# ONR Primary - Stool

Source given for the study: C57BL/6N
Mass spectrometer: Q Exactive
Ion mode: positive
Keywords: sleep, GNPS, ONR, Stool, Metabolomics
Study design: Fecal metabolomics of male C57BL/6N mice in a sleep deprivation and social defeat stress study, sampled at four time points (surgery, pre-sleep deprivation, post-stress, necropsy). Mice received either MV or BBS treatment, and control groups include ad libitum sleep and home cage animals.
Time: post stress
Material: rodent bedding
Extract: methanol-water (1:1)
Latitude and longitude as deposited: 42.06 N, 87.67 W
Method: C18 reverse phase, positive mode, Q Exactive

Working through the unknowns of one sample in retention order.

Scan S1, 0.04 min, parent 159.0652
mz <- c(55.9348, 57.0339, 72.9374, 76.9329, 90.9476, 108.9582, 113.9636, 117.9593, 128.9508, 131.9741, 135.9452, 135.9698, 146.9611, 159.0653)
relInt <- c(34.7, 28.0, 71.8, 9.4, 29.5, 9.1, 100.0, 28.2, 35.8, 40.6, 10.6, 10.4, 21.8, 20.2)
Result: Likely inorganic or metal-containing ion. This scan alone may not settle the call.

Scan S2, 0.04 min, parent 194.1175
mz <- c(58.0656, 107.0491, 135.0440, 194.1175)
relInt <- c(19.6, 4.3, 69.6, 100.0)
assignment <- c("C3H8N+", "C7H7O+ (C4H9NO lost)", "C8H7O2+ (C3H9N lost)", "C11H16NO2+ precursor")
Result: [M]+ of C11H16NO2; a weak lead is (4-carboxyphenyl)methyl-trimethylazanium, C[N+](C)(C)Cc1ccc(C(=O)O)cc1 or something close to it.
Structure candidates for C11H16NO2 [M]+, most likely first: (4-carboxyphenyl)methyl-trimethylazanium, C[N+](C)(C)Cc1ccc(C(=O)O)cc1: 0.35; (3-carboxyphenyl)methyl-trimethylazanium, C[N+](C)(C)Cc1cccc(C(=O)O)c1: 0.06; other: 0.59

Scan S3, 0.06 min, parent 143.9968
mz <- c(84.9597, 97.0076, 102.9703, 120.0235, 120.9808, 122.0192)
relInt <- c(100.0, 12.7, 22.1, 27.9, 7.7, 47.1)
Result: Likely inorganic or metal-containing ion. This scan alone may not settle the call.

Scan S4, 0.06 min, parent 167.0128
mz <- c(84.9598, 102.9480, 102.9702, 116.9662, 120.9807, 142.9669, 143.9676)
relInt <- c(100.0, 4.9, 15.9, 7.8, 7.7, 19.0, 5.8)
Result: Likely inorganic or metal-containing ion.

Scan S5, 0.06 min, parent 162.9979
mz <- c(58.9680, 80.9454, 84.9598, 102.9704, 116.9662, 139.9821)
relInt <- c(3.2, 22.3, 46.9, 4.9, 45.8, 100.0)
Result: Likely inorganic or metal-containing ion.

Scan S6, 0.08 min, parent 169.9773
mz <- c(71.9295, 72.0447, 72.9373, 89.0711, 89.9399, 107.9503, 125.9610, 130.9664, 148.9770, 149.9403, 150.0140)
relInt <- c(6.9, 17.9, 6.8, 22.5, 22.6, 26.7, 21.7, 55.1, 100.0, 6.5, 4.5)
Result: Likely inorganic or metal-containing ion.

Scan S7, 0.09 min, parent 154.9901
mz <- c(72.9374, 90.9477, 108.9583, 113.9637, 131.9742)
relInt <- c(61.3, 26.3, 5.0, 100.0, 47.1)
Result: Likely inorganic or metal-containing ion.

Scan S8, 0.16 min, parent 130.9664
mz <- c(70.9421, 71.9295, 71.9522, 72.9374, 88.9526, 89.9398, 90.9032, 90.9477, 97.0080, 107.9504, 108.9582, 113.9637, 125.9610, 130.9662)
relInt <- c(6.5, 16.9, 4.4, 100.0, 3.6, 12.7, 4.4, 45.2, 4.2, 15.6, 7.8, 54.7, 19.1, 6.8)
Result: Likely inorganic or metal-containing ion.

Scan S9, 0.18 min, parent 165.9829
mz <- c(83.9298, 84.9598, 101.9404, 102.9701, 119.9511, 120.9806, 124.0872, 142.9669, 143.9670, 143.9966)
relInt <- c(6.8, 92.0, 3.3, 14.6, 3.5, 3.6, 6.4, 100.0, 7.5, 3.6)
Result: Likely inorganic or metal-containing ion.

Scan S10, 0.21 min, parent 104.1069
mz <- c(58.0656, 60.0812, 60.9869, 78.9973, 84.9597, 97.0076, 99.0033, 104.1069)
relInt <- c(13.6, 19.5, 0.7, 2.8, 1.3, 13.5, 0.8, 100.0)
assignment <- c("C3H8N+ (C2H6O lost)", "C3H10N+ (C2H4O lost)", NA, NA, NA, NA, NA, "C5H14NO+ precursor")
Result: Tentatively Choline, C[N+](C)(C)CCO (C5H14NO, [M]+).
Structure candidates for C5H14NO [M]+, most likely first: Choline, C[N+](C)(C)CCO: 0.52; other: 0.48

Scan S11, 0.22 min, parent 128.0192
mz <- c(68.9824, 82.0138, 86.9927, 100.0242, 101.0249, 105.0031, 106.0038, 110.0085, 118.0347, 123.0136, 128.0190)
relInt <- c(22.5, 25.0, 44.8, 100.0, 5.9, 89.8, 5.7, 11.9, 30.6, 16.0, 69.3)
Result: Reads as magnesium adduct ion (MgC3H6NO3+).

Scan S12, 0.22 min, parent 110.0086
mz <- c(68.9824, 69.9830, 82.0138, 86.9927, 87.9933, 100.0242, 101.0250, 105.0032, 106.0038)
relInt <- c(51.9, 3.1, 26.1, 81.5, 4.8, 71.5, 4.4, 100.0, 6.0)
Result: Reads as magnesium adduct ion (MgC3H4NO2+).

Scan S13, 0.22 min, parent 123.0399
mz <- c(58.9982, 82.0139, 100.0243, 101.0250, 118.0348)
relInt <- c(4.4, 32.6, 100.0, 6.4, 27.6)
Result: Reads as magnesium adduct ion (MgC4H7N2O+).

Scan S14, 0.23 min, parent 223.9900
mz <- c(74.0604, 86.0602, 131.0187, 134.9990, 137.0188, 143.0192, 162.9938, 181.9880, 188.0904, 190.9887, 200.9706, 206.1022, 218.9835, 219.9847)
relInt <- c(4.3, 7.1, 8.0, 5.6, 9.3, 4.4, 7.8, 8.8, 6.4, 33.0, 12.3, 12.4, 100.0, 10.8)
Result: Likely metal adduct ion.

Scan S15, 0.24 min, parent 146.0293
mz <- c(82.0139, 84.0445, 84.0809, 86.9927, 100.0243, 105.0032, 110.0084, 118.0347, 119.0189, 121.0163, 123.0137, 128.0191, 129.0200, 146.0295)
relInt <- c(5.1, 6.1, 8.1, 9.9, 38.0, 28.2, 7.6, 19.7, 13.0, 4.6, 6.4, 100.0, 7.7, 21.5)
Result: Reads as magnesium adduct ion (MgC3H8NO4+).

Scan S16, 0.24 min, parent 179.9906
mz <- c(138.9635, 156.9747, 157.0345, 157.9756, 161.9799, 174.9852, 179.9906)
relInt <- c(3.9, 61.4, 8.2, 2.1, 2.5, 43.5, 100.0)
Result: Likely inorganic or metal-containing ion.

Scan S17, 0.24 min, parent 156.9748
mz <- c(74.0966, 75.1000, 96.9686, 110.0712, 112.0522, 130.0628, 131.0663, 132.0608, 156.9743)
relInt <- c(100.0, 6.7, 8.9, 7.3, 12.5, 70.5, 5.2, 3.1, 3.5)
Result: No confident formula. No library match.

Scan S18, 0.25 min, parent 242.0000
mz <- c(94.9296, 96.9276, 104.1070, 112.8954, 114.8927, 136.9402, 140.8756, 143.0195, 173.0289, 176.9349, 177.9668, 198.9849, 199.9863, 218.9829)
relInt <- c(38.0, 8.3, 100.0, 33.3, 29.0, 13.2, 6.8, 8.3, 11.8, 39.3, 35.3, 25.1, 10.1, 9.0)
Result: Likely inorganic or metal-containing ion.

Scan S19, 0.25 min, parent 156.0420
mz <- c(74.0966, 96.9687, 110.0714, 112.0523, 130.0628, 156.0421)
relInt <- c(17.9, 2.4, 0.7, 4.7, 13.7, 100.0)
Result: Likely inorganic or metal-containing ion. This scan alone may not settle the call.

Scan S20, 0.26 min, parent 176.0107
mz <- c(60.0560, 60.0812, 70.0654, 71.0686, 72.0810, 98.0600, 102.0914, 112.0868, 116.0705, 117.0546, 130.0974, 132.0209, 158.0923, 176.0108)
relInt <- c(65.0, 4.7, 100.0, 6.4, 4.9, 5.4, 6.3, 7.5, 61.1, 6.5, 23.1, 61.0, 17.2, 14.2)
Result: Mass differences fit CO2 to 132.0209. No confident formula. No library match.

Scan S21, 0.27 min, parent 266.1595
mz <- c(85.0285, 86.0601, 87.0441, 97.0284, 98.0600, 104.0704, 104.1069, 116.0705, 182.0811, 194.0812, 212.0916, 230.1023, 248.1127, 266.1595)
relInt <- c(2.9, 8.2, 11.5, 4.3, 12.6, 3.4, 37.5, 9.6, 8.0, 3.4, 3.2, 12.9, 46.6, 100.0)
assignment <- c("C4H5O2+", "C4H8NO+", "C4H7O2+", "C5H5O2+", "C5H8NO+", "C4H10NO2+", "C5H14NO+", "C5H10NO2+", "C9H12NO3+ (C2H12O3 lost)", NA, NA, NA, NA, "C11H24NO6+ precursor")
Result: Composition C11H24NO6+; not identified further. Likely class: Organooxygen compounds.

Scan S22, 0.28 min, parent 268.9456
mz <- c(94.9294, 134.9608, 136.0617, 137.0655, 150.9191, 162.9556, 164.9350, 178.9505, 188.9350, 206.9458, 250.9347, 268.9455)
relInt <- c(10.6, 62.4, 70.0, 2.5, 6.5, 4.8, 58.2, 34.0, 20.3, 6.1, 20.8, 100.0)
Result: Likely inorganic or metal-containing ion.

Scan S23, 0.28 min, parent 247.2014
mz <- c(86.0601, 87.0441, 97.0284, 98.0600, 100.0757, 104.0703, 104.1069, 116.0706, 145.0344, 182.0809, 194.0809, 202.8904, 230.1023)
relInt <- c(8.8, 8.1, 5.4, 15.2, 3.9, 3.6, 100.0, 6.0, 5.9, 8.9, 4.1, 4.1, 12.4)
assignment <- c("C4H8NO+", "C4H7O2+", "C5H5O2+", "C5H8NO+", NA, NA, "C5H14NO+", "C5H10NO2+", NA, NA, NA, NA, NA)
Result: Best ion formula, uncertain: C12H27N2O3+.

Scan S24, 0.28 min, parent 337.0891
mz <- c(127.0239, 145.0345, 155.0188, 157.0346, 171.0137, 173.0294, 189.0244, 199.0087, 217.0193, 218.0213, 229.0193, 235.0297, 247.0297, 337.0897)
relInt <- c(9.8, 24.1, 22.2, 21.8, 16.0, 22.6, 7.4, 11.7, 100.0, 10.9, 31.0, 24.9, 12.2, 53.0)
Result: Candidate ion formulas, none certain: C9H22O11P+ (81% of fragment height). Top candidate: [M+H]+ of C9H21O11P. Assuming C9H22O11P+: fragments: 173.0294 C3H9O8+, 171.0137 C3H7O8+, 157.0346 C3H9O7+, 155.0188 C3H7O7+, 127.0239 C2H7O6+. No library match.

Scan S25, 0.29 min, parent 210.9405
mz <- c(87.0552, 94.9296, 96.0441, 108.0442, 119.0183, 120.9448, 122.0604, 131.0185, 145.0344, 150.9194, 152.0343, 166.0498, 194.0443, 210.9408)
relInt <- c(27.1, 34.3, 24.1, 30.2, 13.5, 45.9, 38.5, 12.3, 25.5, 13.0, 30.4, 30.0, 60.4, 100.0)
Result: Likely inorganic or metal-containing ion. This scan alone may not settle the call.

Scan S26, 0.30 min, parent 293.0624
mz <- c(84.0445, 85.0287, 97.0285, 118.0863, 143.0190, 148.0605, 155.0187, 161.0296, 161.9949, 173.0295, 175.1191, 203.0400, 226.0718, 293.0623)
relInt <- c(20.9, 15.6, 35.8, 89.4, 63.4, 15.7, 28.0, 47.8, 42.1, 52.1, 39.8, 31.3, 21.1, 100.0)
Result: By mass alone: 148.0605 C5H10NO4+, 97.0285 C5H5O2+, 85.0287 C4H5O2+, 84.0445 C4H6NO+. Possible markers: 84.0445 (glutamate or glutamine fragment). No confident formula. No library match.

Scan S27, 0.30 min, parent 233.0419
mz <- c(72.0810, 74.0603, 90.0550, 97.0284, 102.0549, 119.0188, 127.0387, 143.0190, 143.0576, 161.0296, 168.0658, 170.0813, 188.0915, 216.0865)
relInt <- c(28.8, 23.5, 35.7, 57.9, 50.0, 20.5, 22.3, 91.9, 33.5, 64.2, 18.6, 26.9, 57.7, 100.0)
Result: By mass alone: 127.0387 C6H7O3+, 102.0549 C4H8NO2+, 97.0284 C5H5O2+, 90.0550 C3H8NO2+, 74.0603 C3H8NO+, 72.0810 C4H10N+. No confident formula. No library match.

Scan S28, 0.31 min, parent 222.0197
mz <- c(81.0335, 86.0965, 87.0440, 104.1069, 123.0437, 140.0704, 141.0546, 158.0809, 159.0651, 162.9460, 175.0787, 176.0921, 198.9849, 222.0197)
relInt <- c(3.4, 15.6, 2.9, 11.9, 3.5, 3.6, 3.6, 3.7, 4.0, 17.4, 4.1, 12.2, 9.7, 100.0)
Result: Best ion formula, uncertain: C5H13KNO4S+. This scan alone may not settle the call.

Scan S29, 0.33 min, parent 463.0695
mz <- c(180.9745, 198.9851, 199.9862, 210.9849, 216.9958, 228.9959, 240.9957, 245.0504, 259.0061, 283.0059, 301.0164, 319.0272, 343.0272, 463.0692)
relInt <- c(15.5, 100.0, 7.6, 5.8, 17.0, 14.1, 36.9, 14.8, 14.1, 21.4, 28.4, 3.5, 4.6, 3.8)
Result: Mass differences fit C6H10O5 to 301.0164, C6H12O6 to 283.0059. No confident formula. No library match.
